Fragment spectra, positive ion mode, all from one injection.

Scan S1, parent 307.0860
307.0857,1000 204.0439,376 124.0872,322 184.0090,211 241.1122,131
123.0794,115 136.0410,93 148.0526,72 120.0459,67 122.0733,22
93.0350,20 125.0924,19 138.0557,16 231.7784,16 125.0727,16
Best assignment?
[M+H]+ of C13H14N4O3S, probably Cc1cc(C)nc(NS(=O)(=O)c2ccc(NC=O)cc2)n1. Likely class: Benzene and substituted derivatives. Retention time: 123 s.
Assigned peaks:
93.0350: C6H5O+
120.0459: C7H6NO+
124.0872: C6H10N3+
125.0727: C6H9N2O+
136.0410: C7H6NO2+
138.0557: C7H8NO2+
204.0439: C6H10N3O3S+
307.0857: C13H15N4O3S+ (precursor)
Possible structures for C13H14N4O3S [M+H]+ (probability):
Cc1cc(C)nc(NS(=O)(=O)c2ccc(NC=O)cc2)n1 0.73
none of these 0.27

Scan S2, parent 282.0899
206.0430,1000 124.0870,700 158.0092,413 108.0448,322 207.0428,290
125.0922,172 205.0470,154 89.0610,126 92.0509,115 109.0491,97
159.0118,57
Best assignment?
By mass alone: 92.0509 C6H6N+, 89.0610 C4H9O2+. Formula: undetermined. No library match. Retention time: 124 s.

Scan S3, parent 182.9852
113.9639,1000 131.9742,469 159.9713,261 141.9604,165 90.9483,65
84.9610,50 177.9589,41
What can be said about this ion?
Likely inorganic or metal-containing ion. Retention time: 124 s.

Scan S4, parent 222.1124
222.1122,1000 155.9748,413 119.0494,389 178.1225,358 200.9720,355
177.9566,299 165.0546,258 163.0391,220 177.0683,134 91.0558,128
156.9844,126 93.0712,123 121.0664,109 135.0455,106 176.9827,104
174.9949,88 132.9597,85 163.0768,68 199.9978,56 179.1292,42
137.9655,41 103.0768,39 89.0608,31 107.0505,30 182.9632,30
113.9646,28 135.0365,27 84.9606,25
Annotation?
The ion is C12H16NO3+. Retention time: 125 s.
Assigned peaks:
91.0558: C7H7+
93.0712: C7H9+
103.0768: C5H11O2+
107.0505: C7H7O+
119.0494: C8H7O+
121.0664: C8H9O+
135.0455: C8H7O2+ (C4H9NO lost)
163.0391: C9H7O3+ (C3H9N lost)
163.0768: C10H11O2+ (C2H5NO lost)
165.0546: C9H9O3+ (C3H7N lost)
178.1225: C11H16NO+ (CO2 lost)
222.1122: C12H16NO3+ (precursor)

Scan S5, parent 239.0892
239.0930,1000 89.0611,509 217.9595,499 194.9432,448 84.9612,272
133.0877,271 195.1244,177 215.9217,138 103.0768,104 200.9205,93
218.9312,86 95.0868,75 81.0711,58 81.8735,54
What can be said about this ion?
By mass alone: 103.0768 C5H11O2+, 95.0868 C7H11+, 89.0611 C4H9O2+, 81.0711 C6H9+. Formula: undetermined. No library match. Retention time: 126 s.

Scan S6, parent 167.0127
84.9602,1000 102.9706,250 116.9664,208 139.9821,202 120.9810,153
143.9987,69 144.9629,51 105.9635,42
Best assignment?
Likely inorganic or metal-containing ion. Retention time: 126 s.

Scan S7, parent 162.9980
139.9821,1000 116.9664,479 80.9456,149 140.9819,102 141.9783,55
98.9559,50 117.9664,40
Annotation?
Likely inorganic or metal-containing ion. Retention time: 127 s.

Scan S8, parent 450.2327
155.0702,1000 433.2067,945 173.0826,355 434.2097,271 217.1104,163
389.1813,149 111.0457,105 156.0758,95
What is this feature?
[M+NH4]+ of C20H32O10, probably 1,4,7,14,17,20-hexaoxacyclohexacosane-8,13,21,26-tetrone, O=C1CCCCC(=O)OCCOCCOC(=O)CCCCC(=O)OCCOCCO1. Likely class: Carboxylic acids and derivatives. Retention time: 127 s.
Assigned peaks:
111.0457: C6H7O2+
155.0702: C8H11O3+
173.0826: C8H13O4+
389.1813: C18H29O9+ (C2H7NO lost)
433.2067: C20H33O10+ (NH3 lost)
Possible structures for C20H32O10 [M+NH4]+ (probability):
1,4,7,14,17,20-hexaoxacyclohexacosane-8,13,21,26-tetrone, O=C1CCCCC(=O)OCCOCCOC(=O)CCCCC(=O)OCCOCCO1 0.74
none of these 0.26

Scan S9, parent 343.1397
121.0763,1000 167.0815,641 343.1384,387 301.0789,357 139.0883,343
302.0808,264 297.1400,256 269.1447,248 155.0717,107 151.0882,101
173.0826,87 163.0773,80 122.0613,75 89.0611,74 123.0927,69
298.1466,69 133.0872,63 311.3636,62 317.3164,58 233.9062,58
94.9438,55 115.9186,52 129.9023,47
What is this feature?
By mass alone: 139.0883 C7H11N2O+, 123.0927 C7H11N2+, 89.0611 C4H9O2+. Formula: undetermined. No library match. Retention time: 128 s.

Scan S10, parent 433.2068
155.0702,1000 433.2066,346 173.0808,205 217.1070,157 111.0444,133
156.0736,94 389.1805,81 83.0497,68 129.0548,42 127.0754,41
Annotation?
[M+H]+ of C20H32O10; best candidate, uncertain: 1,4,7,14,17,20-hexaoxacyclohexacosane-8,13,21,26-tetrone, O=C1CCCCC(=O)OCCOCCOC(=O)CCCCC(=O)OCCOCCO1. Likely class: Carboxylic acids and derivatives. Retention time: 128 s.
Assigned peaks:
83.0497: C5H7O+
111.0444: C6H7O2+
127.0754: C7H11O2+
129.0548: C6H9O3+
155.0702: C8H11O3+
173.0808: C8H13O4+
217.1070: C10H17O5+
389.1805: C18H29O9+ (C2H4O lost)
433.2066: C20H33O10+ (precursor)
Possible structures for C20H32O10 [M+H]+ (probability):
1,4,7,14,17,20-hexaoxacyclohexacosane-8,13,21,26-tetrone, O=C1CCCCC(=O)OCCOCCOC(=O)CCCCC(=O)OCCOCCO1 0.67
none of these 0.33

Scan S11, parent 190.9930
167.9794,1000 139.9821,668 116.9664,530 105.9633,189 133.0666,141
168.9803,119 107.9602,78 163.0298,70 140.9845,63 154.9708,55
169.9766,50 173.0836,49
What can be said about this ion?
Likely inorganic or metal-containing ion. Retention time: 128 s.

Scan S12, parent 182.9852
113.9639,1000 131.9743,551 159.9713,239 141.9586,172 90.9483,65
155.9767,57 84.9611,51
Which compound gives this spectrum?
Likely inorganic or metal-containing ion. Retention time: 129 s.

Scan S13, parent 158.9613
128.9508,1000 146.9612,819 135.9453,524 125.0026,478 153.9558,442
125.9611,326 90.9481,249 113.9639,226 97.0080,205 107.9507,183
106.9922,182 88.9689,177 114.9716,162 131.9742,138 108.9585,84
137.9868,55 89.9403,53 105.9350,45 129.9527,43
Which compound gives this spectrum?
Likely inorganic or metal-containing ion. Retention time: 130 s.

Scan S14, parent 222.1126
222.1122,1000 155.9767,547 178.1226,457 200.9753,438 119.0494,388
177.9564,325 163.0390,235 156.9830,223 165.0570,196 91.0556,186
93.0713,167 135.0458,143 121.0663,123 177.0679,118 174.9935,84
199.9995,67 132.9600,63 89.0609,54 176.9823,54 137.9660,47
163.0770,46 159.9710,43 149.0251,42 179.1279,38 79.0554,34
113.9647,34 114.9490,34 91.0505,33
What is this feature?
The ion is C12H16NO3+. Retention time: 131 s.

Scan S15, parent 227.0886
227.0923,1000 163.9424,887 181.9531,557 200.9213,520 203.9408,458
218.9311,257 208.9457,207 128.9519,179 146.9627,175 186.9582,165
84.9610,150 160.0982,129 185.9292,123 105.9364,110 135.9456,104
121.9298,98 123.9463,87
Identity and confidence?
Likely inorganic or metal-containing ion. Retention time: 131 s.

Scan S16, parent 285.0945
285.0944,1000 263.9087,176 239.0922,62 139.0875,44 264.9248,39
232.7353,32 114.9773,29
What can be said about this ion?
The ion is C11H18NaO7+. Another ion of the same compound would help confirm this. Retention time: 132 s.

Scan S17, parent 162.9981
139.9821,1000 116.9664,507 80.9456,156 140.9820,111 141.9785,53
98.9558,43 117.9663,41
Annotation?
Likely inorganic or metal-containing ion. Retention time: 133 s.

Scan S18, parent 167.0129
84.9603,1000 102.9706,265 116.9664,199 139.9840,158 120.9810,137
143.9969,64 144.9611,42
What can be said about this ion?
Likely inorganic or metal-containing ion. Retention time: 133 s.

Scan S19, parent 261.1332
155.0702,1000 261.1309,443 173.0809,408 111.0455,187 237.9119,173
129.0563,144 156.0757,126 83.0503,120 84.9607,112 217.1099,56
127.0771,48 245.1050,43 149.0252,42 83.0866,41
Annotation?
Reads as magnesium adduct ion (MgC12H19N3O2+). Retention time: 134 s.

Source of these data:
MS platform: Q Exactive
Study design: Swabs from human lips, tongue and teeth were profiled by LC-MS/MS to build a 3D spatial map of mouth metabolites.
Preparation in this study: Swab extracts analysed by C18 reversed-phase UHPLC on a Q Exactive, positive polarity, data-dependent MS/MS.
Method: C18 RP-UHPLC, Q Exactive, positive mode
Run type: standard
Project: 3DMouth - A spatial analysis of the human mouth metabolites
